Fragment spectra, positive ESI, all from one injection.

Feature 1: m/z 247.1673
83.059 4
107.061 4
124.087 100 C6H10N3+
125.090 3
148.087 27 C8H10N3+ (loss of C4H9N3)
149.093 3
165.115 10
189.117 3
What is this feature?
Tentative composition C12H19N6+. Retention 734 s.

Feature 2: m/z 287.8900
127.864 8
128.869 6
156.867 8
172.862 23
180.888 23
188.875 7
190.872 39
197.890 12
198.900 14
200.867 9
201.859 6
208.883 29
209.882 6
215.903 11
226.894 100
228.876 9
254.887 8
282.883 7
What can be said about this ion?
Likely inorganic or metal-containing ion. Retention 756 s.

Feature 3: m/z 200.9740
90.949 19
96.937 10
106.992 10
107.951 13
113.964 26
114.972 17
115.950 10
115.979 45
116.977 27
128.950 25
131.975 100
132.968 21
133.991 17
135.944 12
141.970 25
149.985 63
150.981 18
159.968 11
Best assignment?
Likely inorganic or metal-containing ion. Retention 760 s.

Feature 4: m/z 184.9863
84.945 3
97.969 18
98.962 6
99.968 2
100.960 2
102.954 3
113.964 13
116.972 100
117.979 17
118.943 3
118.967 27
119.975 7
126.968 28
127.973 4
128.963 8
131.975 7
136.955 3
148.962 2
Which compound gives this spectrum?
Likely inorganic or metal-containing ion. Retention 744 s.

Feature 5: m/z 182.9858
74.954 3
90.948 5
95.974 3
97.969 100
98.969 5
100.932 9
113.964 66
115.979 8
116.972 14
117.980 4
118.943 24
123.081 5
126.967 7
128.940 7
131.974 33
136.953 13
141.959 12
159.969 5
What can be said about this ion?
Likely inorganic or metal-containing ion. Retention 757 s.

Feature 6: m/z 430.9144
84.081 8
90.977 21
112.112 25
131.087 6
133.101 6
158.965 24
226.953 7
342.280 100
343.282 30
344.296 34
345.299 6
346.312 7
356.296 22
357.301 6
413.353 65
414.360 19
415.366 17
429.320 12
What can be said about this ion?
Likely inorganic or metal-containing ion. This scan alone may not settle the call. Retention 741 s.

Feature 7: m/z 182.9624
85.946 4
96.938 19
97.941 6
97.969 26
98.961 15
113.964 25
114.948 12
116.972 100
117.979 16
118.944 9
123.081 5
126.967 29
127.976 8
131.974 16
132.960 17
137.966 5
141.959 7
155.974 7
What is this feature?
Likely inorganic or metal-containing ion. Retention 742 s.

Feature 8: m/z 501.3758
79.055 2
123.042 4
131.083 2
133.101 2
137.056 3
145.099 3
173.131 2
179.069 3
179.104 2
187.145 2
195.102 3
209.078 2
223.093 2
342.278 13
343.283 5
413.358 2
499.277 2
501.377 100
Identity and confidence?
Fragments with one fitting formula: 133.101 C10H13+. Retention 729 s.

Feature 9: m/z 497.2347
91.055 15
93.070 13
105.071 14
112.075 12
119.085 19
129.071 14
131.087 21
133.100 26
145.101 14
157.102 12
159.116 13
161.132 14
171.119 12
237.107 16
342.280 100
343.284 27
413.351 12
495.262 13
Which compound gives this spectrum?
Tentative composition C23H38NaO10+. This scan alone may not settle the call. Retention 733 s.

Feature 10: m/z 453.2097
123.042 74 C5H8NaO2+
137.060 64 C8H9O2+
163.073 40 C8H12NaO2+
179.067 53 C8H12NaO3+
179.108 39 C11H15O2+
181.087 52 C10H13O3+
191.072 47
193.086 62 C11H13O3+
207.099 47 C10H16NaO3+
209.079 98 C9H14NaO4+
237.112 72 C13H17O4+
251.092 47 C13H15O5+
253.105 56 C11H18NaO5+
265.107 44 C14H17O5+
267.118 44
323.146 42 C15H24NaO6+
451.234 100
451.294 45
Identity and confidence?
Tentative composition C21H34NaO9+. Retention 725 s.

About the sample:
MS platform: maXis
Sample: material: synthetic N-acyl amide mixture from C20:5 fatty acid; run type: standard; method: LC-MS/MS positive mode, maXis Q-ToF
Title: Synthetic mixtures of acyl amides
